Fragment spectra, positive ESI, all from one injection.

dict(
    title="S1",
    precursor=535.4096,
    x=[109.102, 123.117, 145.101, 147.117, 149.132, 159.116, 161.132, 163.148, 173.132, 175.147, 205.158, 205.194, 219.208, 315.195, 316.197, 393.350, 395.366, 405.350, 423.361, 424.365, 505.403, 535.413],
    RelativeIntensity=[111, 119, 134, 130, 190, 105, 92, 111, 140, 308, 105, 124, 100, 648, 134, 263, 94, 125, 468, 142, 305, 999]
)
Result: Low-mass fragments fit 109.102 C8H13+. No formula scored well. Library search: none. tR 16.2 min.

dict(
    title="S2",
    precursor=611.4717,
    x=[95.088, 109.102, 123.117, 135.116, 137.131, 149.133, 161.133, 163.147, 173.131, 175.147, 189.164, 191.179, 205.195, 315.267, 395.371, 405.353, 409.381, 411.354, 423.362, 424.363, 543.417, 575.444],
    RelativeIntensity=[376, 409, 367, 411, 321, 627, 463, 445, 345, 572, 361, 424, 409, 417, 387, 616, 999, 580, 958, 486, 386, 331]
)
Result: Low-mass fragments fit 109.102 C8H13+. No formula scored well. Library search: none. tR 16.2 min.

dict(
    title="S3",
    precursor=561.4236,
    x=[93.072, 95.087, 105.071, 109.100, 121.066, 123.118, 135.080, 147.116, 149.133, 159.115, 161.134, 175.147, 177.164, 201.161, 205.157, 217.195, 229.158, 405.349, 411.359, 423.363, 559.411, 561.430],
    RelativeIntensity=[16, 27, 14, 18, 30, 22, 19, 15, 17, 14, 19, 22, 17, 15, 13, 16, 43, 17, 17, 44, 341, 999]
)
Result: Low-mass fragments fit 95.087 C7H11+. Ranked ion formulas (unconfirmed): C33H57N2O5+ 0.14. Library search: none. tR 16.3 min.

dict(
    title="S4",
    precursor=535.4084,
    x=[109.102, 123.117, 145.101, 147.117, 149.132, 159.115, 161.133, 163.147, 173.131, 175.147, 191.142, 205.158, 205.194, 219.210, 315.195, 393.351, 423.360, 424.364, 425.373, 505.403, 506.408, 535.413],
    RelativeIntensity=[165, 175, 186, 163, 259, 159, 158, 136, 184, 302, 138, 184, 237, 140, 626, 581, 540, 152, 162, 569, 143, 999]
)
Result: Low-mass fragments fit 109.102 C8H13+. No formula scored well. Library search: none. tR 16.3 min.

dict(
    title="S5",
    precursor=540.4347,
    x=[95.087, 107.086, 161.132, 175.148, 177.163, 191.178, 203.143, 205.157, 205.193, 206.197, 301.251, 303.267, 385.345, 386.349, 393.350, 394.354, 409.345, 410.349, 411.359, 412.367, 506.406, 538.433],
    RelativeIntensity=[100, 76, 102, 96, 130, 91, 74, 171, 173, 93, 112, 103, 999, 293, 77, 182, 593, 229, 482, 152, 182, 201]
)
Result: Low-mass fragments fit 95.087 C7H11+. No formula scored well. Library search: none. tR 16.2 min.

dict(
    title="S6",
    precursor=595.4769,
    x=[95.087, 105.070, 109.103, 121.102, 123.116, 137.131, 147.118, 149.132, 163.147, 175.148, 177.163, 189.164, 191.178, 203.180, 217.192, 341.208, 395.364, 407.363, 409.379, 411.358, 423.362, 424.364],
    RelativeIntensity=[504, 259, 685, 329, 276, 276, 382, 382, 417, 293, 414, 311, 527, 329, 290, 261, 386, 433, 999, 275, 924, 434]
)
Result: Low-mass fragments fit 95.087 C7H11+. No formula scored well. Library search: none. tR 16.3 min.

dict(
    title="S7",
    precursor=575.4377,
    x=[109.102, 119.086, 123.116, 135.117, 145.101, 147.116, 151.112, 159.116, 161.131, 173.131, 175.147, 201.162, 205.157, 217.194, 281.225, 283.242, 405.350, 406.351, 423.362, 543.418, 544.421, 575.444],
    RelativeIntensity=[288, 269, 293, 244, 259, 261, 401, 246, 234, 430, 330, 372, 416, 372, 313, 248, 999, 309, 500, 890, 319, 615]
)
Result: Low-mass fragments fit 109.102 C8H13+. Ranked ion formulas (unconfirmed): C34H59N2O5+ 0.08. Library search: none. tR 16.2 min.

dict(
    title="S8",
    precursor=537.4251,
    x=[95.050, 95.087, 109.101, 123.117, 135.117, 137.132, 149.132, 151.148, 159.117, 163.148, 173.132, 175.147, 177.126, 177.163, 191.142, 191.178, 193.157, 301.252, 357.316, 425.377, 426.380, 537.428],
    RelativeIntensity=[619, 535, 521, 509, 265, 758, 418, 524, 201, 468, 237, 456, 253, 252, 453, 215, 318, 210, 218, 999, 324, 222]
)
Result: Low-mass fragments fit 109.101 C8H13+, 95.087 C7H11+. Ranked ion formulas (unconfirmed): C31H57N2O5+ 0.23; C36H57O3+ 0.09. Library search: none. tR 16.3 min.

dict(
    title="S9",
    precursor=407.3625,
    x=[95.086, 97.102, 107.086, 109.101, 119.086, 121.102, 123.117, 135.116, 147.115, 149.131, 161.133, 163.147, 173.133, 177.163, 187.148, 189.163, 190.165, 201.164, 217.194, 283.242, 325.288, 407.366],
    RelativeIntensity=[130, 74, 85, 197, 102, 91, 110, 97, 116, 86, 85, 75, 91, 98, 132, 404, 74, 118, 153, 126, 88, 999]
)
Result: Best ion formula, uncertain: C30H47+. This scan alone may not settle the call. tR 16.2 min.
Assigned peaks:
325.288 = C24H37+
283.242 = C21H31+
217.194 = C16H25+
201.164 = C15H21+
189.163 = C14H21+
187.148 = C14H19+
177.163 = C13H21+
173.133 = C13H17+
147.115 = C11H15+
119.086 = C9H11+
109.101 = C8H13+
107.086 = C8H11+
97.102 = C7H13+
95.086 = C7H11+

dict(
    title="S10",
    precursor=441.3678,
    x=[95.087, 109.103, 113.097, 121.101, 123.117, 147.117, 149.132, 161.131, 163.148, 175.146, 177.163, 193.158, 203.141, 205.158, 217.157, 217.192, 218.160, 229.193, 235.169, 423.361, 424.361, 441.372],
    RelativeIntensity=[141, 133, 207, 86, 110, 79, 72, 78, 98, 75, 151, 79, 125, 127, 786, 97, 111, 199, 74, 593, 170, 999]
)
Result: Best ion formula, uncertain: C30H49O2+. tR 16.2 min.
Assigned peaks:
441.372 = C30H49O2+ (precursor)
423.361 = C30H47O+
235.169 = C15H23O2+
229.193 = C17H25+
217.157 = C15H21O+
205.158 = C14H21O+
203.141 = C14H19O+
193.158 = C13H21O+
177.163 = C13H21+
147.117 = C11H15+
113.097 = C7H13O+
109.103 = C8H13+
95.087 = C7H11+

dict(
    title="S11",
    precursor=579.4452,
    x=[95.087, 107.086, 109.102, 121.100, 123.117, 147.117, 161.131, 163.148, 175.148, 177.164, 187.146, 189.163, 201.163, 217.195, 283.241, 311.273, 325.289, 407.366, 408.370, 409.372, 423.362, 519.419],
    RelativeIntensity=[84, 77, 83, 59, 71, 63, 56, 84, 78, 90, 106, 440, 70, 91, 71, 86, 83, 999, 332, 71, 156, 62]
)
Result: Low-mass fragments fit 109.102 C8H13+, 107.086 C8H11+, 95.087 C7H11+. No formula scored well. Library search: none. tR 16.2 min.

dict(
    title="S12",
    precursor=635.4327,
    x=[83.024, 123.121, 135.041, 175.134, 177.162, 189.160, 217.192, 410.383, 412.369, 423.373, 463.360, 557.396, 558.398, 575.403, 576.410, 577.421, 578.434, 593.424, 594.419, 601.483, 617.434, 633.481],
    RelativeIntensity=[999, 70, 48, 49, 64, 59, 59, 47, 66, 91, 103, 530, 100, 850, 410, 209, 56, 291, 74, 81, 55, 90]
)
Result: Neutral losses: C2H2O to 593.424. Low-mass fragments fit 83.024 C3H3N2O+. No formula scored well. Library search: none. tR 16.2 min.

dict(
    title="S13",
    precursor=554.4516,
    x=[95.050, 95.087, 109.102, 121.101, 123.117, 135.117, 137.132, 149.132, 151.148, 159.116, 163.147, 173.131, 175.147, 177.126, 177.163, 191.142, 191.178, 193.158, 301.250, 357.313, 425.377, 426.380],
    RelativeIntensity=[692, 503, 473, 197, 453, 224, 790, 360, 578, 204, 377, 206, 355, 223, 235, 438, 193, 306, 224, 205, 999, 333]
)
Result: Low-mass fragments fit 109.102 C8H13+, 95.087 C7H11+, 95.050 C6H7O+. Ranked ion formulas (unconfirmed): C31H60N3O5+ 0.12; C36H60NO3+ 0.12. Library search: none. tR 16.3 min.

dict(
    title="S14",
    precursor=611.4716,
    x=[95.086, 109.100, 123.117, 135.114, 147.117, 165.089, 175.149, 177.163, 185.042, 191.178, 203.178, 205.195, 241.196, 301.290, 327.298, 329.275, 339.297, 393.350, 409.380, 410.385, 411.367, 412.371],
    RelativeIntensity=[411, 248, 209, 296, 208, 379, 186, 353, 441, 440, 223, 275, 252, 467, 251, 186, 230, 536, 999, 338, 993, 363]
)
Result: No formula scored well. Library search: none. tR 16.3 min.

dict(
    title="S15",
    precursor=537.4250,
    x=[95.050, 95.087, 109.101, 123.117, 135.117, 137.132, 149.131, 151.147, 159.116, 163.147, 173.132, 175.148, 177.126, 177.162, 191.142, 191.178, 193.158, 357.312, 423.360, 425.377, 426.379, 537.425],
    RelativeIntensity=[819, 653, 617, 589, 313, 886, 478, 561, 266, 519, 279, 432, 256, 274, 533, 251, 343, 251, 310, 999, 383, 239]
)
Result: Low-mass fragments fit 95.087 C7H11+. Ranked ion formulas (unconfirmed): C31H57N2O5+ 0.23. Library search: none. tR 16.3 min.

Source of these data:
Source given for the study: eudicotyledons
Instrument: Maxis II q-TOF
Preparation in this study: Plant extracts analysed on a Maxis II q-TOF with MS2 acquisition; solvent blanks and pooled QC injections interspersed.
Title: Various plant parts
Repository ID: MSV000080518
